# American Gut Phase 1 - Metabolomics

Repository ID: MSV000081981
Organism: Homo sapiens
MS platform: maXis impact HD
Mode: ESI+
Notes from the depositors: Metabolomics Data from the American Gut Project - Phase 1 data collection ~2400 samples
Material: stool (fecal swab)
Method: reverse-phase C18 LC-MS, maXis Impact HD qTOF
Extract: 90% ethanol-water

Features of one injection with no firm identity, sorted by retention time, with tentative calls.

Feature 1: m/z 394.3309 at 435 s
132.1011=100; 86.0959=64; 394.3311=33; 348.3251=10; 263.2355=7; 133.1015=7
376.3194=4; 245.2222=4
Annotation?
A weak lead: FA 18:2 amide of leucine, C24H43NO3, [M+H]+.
Fragment ions: 394.3311: precursor; 348.3251: C23H42NO+ (CH2O2 lost); 263.2355: C18H31O+; 133.1015: C10H13+; 132.1011: C6H14NO2+; 86.0959: C5H12N+

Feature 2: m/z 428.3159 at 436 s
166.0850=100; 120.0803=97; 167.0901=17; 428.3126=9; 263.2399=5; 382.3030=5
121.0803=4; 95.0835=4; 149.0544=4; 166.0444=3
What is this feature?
Probably FA 18:2 amide of phenylalanine, C27H41NO3, as [M+H]+. A better scan would help confirm this.
Fragment ions: 428.3126: precursor; 166.0850: C9H12NO2+; 120.0803: C8H10N+

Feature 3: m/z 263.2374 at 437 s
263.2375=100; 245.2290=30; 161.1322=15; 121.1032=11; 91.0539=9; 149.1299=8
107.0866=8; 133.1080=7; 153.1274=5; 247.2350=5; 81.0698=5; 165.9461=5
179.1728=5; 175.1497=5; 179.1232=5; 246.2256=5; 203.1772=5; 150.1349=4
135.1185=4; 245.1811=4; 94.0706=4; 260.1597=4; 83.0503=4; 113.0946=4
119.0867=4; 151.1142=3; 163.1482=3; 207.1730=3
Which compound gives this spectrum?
Ion formula C18H31O+; adduct and structure open.

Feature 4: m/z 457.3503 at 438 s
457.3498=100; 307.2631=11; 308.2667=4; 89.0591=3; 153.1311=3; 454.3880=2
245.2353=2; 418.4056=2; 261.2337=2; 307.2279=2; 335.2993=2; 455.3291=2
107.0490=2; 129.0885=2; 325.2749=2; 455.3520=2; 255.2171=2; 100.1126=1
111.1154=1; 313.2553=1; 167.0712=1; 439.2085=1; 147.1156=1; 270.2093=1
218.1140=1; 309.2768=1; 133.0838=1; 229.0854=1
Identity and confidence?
Tentative composition C26H49O6+. A better scan would help confirm this.

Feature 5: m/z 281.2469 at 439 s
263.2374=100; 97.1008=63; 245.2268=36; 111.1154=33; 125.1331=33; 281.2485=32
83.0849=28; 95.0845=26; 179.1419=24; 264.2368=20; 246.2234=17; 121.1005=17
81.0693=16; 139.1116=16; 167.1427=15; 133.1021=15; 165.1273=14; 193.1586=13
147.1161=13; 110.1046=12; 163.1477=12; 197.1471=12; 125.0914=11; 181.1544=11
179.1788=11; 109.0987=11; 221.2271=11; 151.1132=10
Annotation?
C18H33O2+; most likely C18H32O2 as [M+H]+. No structure assigned.
Fragment ions: 281.2485: precursor; 193.1586: C13H21O+ (C5H12O lost); 179.1788: C13H23+; 179.1419: C12H19O+; 167.1427: C11H19O+; 165.1273: C11H17O+; 163.1477: C12H19+; 147.1161: C11H15+; 139.1116: C9H15O+; 121.1005: C9H13+; 111.1154: C8H15+; 97.1008: C7H13+; 95.0845: C7H11+; 83.0849: C6H11+; 81.0693: C6H9+

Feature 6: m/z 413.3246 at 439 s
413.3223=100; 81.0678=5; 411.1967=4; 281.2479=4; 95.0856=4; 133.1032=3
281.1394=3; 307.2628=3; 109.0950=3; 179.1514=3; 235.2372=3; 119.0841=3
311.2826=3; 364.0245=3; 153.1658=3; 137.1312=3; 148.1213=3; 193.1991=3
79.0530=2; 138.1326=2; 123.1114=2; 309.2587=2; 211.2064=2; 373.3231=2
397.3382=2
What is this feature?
Tentative composition C24H45O5+. A better scan would help confirm this.

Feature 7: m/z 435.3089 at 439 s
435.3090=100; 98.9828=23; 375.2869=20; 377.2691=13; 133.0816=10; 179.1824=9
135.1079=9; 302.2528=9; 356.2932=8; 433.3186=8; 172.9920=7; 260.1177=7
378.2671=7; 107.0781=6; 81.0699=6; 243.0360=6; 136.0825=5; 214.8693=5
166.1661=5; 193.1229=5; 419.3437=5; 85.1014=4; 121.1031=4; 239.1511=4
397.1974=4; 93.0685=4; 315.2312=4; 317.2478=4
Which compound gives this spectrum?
Tentative composition C24H44NaO5+. This ion alone may not settle the call.

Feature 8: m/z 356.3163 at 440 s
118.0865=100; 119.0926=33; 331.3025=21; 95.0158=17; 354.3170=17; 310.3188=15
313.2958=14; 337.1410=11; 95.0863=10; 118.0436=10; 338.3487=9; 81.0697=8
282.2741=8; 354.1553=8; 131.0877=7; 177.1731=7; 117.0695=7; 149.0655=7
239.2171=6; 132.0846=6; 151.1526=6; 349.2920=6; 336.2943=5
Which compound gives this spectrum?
Likely N-Palmitoyl valine, CCCCCCCCCCCCCCCC(=O)NC(C(=O)O)C(C)C or a close isomer (C21H41NO3, [M+H]+).

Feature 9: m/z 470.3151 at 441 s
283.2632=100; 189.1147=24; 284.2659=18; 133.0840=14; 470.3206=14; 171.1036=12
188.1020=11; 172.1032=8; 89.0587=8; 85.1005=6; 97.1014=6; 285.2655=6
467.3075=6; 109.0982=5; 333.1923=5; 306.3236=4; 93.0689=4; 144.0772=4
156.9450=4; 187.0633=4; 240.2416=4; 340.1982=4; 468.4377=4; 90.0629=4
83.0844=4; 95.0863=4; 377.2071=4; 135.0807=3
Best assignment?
Low-mass fragments fit 97.1014 C7H13+, 89.0587 C4H9O2+, 85.1005 C6H13+. Formula: undetermined. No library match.

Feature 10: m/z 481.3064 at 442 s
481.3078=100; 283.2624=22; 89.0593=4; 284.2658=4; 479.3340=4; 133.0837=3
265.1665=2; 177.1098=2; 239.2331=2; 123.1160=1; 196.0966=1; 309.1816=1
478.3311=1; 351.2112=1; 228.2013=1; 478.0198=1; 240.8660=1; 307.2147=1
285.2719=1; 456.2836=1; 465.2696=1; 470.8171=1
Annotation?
Low-mass fragments fit 123.1160 C9H15+, 89.0593 C4H9O2+. Often a marker: 89.0593 (polyethylene glycol unit); isomers are possible. Formula: undetermined. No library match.

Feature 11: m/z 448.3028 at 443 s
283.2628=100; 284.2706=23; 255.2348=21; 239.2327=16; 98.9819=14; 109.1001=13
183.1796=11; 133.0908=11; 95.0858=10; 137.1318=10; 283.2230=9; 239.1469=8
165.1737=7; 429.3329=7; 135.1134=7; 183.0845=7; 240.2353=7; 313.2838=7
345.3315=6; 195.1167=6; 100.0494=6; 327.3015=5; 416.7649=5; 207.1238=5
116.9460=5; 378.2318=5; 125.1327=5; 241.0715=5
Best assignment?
Low-mass fragments fit 137.1318 C10H17+, 109.1001 C8H13+, 100.0494 C3H6N3O+, 95.0858 C7H11+. Formula: undetermined. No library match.

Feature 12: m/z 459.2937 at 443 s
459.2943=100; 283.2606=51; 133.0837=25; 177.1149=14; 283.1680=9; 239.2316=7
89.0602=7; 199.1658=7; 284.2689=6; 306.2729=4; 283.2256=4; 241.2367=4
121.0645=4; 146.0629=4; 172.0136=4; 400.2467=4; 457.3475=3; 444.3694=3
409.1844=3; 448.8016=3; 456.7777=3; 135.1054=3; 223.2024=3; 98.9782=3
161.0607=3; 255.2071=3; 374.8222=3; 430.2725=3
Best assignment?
Tentative composition C24H43O8+. A better scan would help confirm this.

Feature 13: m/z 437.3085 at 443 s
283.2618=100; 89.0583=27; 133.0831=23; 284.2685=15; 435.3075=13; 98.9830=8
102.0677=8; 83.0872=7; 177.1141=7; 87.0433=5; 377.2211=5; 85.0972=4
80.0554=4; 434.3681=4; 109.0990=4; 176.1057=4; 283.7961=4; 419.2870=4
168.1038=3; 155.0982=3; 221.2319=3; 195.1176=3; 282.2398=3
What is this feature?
Tentative composition C22H45O8+. A better scan would help confirm this.
Fragment ions: 283.2618: C18H35O2+; 87.0433: C4H7O2+

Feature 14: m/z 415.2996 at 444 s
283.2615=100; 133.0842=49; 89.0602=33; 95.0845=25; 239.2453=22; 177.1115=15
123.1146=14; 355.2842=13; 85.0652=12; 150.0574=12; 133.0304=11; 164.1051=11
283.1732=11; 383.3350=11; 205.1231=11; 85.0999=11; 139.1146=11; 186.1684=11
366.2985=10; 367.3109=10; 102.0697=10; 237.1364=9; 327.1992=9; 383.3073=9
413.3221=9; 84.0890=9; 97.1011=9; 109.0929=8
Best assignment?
Low-mass fragments fit 97.1011 C7H13+, 95.0845 C7H11+, 85.0652 C5H9O+. Formula: undetermined. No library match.

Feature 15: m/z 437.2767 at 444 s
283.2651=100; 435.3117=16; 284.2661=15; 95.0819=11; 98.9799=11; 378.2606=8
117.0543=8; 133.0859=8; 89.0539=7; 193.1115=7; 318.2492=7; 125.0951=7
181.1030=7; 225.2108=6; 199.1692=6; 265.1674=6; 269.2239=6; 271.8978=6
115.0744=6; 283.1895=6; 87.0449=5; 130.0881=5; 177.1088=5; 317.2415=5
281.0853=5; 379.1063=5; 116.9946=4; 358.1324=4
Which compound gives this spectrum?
Low-mass fragments fit 133.0859 C6H13O3+, 117.0543 C5H9O3+. Formula: undetermined. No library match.
